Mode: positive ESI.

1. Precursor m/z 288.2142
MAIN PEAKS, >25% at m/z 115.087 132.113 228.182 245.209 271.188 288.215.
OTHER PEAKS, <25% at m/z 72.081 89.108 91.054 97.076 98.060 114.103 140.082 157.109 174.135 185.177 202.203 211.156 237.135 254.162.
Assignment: Likely formula C11H25N7O2 ([M+H]+, ion C11H26N7O2+). Class: Carboxylic acids and derivatives. Eluted at 3.3 min.
Assigned peaks: 288.215 C11H26N7O2+ (precursor) | 271.188 C11H23N6O2+ | 245.209 C10H25N6O+ | 228.182 C10H22N5O+ | 211.156 C10H19N4O+ | 202.203 C9H24N5+ | 185.177 C9H21N4+ | 157.109 C6H13N4O+ | 132.113 C5H14N3O+ | 115.087 C5H11N2O+ | 114.103 C5H12N3+ | 98.060 C5H8NO+ | 89.108 C4H13N2+ | 72.081 C4H10N+

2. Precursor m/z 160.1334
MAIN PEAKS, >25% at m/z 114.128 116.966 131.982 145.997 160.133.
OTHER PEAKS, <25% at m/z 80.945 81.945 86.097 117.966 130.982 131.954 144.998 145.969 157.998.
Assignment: Ion formula C8H18NO2+; adduct and structure open. Eluted at 4.8 min.

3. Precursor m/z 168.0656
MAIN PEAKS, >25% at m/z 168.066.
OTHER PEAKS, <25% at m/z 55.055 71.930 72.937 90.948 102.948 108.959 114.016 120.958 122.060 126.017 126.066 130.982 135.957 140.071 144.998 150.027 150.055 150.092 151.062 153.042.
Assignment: Ion formula probably C8H10NO3+. Eluted at 3.2 min.

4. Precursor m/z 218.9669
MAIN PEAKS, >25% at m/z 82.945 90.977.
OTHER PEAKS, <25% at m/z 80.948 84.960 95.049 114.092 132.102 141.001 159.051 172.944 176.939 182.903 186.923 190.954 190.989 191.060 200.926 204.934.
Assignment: Reads as inorganic or metal-containing ion. Eluted at 1.9 min.

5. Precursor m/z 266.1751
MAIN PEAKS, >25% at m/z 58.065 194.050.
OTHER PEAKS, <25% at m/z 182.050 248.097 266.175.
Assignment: Ion formula probably C15H24NO3+. Eluted at 6.0 min.
Candidates for C15H23NO3 [M+H]+, with the chance of each: 13% 3-[(dimethylamino)methyl]-4-(3-methoxyphenyl)oxan-4-ol, COc1cccc(C2(O)CCOCC2CN(C)C)c1 | 87% other
Assigned peaks: 266.175 C15H24NO3+ (precursor) | 58.065 C3H8N+

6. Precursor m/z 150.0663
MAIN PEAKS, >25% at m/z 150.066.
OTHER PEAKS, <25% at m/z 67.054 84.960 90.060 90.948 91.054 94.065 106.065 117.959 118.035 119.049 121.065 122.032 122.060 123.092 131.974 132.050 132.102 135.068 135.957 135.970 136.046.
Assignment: Ion formula probably C7H8N3O+. Eluted at 2.3 min.

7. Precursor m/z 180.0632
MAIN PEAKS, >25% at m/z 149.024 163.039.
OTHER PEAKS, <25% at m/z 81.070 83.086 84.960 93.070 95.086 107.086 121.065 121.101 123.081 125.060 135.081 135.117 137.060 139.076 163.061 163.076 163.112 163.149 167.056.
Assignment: No confident match or formula. Eluted at 2.1 min.

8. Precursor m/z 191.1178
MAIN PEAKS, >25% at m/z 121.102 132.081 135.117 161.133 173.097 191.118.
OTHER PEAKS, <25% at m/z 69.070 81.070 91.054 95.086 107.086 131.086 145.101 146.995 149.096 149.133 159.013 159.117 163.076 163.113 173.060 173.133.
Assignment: Ion formula probably C11H15N2O+. Eluted at 6.3 min.
Assigned peaks: 191.118 C11H15N2O+ (precursor) | 149.096 C10H13O+ | 135.117 C10H15+ | 132.081 C9H10N+ | 131.086 C10H11+ | 121.102 C9H13+ | 107.086 C8H11+ | 95.086 C7H11+ | 91.054 C7H7+ | 81.070 C6H9+ | 69.070 C5H9+

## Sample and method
MS platform: Q Exactive HF
Sample: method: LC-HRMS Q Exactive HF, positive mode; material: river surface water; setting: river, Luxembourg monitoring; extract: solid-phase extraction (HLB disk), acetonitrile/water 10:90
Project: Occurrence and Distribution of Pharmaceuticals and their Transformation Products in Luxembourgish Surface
